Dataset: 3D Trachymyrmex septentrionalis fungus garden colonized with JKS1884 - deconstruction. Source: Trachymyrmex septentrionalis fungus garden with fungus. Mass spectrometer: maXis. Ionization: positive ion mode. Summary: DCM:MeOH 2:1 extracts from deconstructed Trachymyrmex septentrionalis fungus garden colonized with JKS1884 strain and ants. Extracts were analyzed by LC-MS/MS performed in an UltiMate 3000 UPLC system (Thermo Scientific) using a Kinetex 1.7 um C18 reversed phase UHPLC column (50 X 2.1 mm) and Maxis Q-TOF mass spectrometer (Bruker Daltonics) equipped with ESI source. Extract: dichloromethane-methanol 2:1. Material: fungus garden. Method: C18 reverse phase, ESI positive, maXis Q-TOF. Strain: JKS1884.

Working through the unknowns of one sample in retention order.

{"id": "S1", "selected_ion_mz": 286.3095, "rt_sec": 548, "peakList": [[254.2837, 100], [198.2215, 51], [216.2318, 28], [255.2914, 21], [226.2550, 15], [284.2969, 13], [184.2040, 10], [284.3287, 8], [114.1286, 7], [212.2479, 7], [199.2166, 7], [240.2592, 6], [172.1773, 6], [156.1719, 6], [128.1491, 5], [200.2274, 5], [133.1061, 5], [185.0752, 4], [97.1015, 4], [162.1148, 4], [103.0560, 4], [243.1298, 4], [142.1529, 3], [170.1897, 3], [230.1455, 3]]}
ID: C18H40NO+; most likely C18H39NO as [M+H]+. No structure assigned.
Peaks: 114.1286 C7H16N+ | 198.2215 C13H28N+ loss of C5H12O | 216.2318 C13H30NO+ loss of C5H10 | 254.2837 C17H36N+ loss of CH4O

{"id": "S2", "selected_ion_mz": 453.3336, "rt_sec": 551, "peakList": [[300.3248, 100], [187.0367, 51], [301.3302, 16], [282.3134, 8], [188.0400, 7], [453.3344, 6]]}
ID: Tentative composition C28H46NaO3+. Another ion of the same compound would help confirm this. Some main peaks are unassigned, so the spectrum may be mixed.

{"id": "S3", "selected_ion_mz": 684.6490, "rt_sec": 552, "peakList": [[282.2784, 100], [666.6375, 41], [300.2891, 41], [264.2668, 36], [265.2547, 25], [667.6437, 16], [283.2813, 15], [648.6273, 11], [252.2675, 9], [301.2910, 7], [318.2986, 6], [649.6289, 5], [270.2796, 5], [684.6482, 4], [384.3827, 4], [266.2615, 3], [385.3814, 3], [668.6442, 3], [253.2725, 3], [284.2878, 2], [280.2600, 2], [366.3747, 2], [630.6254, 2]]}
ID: Tentative composition C42H86NO5+. A better scan would help confirm this.
Peaks: 270.2796 C17H36NO+ | 282.2784 C18H36NO+ | 300.2891 C18H38NO2+ | 384.3827 C24H50NO2+ | 648.6273 C42H82NO3+ loss of 2 H2O | 666.6375 C42H84NO4+ loss of H2O | 684.6482 precursor

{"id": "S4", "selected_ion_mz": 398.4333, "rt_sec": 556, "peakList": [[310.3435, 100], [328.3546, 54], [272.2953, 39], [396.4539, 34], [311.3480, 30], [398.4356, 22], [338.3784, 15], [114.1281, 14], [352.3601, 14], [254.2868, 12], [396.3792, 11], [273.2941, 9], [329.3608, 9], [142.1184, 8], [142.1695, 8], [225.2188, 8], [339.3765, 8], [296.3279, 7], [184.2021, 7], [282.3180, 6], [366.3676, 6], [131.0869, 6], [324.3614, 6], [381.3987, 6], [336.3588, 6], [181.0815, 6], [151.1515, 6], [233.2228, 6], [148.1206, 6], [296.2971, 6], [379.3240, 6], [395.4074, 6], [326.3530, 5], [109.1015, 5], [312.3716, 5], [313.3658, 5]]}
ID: Tentative composition C26H56NO+. A better scan would help confirm this. Some main peaks are unassigned, so the spectrum may be mixed.

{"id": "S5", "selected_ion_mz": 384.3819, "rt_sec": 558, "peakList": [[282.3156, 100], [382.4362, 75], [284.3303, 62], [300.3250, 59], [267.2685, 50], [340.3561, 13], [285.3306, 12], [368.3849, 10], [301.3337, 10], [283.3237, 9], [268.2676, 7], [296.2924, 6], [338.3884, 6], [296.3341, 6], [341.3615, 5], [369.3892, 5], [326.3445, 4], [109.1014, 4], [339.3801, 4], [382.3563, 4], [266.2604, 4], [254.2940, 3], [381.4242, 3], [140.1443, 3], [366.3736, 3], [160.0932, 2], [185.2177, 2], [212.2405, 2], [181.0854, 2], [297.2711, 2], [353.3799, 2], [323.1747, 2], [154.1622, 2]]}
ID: Tentative composition C24H50NO2+. A better scan would help confirm this.
Peaks: 267.2685 C18H35O+ | 282.3156 C19H40N+ | 284.3303 C19H42N+ | 300.3250 C19H42NO+ loss of C5H8O | 340.3561 C22H46NO+ loss of C2H4O

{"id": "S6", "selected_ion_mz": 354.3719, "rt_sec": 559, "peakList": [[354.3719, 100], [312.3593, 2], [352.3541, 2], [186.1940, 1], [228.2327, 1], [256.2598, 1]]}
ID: The ion is C23H48NO+. A better scan would help confirm this.

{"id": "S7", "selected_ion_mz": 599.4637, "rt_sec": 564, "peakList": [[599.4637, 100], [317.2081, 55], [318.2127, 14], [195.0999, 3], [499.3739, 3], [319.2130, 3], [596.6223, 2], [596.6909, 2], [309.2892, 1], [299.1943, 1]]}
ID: C36H64NaO5+; most likely C36H64O5 as [M+Na]+. No structure assigned. Likely class: Fatty Acyls.
Peaks: 195.0999 C9H16NaO3+ | 317.2081 C18H30NaO3+ | 499.3739 C30H52NaO4+ | 599.4637 precursor

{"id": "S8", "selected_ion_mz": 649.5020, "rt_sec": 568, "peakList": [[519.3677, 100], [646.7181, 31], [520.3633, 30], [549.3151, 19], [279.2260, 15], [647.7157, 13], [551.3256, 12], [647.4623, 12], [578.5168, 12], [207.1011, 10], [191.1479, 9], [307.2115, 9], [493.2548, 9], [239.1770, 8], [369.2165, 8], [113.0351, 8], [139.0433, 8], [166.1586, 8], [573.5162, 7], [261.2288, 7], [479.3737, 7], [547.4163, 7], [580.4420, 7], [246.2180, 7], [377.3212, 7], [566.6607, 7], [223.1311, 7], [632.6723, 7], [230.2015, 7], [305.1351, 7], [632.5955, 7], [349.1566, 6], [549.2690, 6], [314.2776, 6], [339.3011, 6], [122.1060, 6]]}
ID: Tentative composition C37H70NaO7+. A better scan would help confirm this.

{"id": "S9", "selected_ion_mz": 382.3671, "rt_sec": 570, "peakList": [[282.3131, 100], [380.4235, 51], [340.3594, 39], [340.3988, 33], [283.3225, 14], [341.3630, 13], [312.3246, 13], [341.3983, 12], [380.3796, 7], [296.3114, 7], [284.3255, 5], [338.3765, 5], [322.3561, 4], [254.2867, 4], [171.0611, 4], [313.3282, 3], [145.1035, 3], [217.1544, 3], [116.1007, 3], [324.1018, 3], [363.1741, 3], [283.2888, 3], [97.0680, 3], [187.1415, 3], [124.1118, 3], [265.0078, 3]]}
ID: The ion is C24H48NO2+. A better scan would help confirm this.

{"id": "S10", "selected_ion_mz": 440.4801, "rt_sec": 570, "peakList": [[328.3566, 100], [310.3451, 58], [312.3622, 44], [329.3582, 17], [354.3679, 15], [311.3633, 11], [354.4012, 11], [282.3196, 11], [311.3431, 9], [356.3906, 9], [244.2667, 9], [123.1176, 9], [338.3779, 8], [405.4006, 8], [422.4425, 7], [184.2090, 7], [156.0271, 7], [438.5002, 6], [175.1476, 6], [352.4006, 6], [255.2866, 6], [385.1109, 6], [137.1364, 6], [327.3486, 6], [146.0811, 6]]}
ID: Tentative composition C29H62NO+. A better scan would help confirm this.
Peaks: 123.1176 C9H15+ | 312.3622 C21H46N+ | 328.3566 C21H46NO+ | 338.3779 C23H48N+ | 356.3906 C23H50NO+ loss of C6H12

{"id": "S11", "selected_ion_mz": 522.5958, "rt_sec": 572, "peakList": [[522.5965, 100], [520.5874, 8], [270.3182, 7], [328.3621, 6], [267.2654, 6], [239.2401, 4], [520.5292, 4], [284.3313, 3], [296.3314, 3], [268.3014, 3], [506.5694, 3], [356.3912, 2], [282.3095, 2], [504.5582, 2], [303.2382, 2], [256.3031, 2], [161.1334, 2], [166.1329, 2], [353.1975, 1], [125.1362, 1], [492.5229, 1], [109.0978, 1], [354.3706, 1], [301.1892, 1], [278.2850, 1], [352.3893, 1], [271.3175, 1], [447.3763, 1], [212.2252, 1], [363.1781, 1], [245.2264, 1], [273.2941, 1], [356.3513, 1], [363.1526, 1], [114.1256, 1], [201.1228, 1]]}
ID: Tentative composition C36H76N+.

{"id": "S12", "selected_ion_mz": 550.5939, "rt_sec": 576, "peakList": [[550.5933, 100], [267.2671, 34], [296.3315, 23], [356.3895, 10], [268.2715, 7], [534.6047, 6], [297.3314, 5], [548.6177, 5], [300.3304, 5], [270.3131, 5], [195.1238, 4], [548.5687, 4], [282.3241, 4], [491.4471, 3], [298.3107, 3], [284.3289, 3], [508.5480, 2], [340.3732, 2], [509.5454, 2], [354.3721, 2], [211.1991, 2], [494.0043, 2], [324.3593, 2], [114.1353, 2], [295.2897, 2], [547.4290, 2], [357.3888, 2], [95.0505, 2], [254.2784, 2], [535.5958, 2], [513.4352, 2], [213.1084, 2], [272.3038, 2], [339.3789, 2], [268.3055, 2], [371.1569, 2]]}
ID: Tentative composition C37H76NO+. A better scan would help confirm this.

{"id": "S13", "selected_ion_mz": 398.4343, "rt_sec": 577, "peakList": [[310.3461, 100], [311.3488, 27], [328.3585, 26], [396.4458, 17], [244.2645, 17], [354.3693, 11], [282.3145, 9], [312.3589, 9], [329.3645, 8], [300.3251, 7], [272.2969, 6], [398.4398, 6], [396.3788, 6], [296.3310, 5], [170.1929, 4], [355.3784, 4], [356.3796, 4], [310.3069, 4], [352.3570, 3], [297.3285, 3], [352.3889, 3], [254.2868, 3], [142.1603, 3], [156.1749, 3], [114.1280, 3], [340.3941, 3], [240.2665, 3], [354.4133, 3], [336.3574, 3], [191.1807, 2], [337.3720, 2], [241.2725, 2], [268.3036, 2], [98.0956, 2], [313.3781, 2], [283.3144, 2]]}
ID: Tentative composition C26H56NO+. A better scan would help confirm this.
Peaks: 244.2645 C15H34NO+ | 282.3145 C19H40N+ | 296.3310 C20H42N+ | 300.3251 C19H42NO+ loss of C7H14 | 310.3461 C21H44N+ loss of C5H12O | 328.3585 C21H46NO+ loss of C5H10 | 398.4398 precursor

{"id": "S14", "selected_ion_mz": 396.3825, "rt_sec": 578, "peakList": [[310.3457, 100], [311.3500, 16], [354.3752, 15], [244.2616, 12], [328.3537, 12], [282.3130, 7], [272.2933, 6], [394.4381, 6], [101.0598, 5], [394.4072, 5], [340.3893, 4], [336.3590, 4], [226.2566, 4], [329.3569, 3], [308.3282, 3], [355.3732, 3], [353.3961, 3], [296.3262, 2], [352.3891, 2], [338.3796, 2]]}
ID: Tentative composition C25H50NO2+. A better scan would help confirm this.
Peaks: 101.0598 C5H9O2+ | 310.3457 C21H44N+ loss of C4H6O2 | 354.3752 C23H48NO+ loss of C2H2O

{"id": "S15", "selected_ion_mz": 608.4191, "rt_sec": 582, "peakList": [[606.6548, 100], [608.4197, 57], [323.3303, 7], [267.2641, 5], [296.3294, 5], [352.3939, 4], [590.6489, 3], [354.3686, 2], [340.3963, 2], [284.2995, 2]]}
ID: Tentative composition C36H60NNaO3P+. Another ion of the same compound would help confirm this.

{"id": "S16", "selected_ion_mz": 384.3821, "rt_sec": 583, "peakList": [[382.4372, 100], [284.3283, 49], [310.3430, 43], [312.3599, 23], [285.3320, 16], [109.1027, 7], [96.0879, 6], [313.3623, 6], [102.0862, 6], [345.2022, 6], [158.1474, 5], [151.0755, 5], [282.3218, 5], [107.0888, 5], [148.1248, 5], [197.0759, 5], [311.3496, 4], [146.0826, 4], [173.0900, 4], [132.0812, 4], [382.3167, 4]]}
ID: The ion is C24H50NO2+. A better scan would help confirm this. Some main peaks are unassigned, so the spectrum may be mixed.
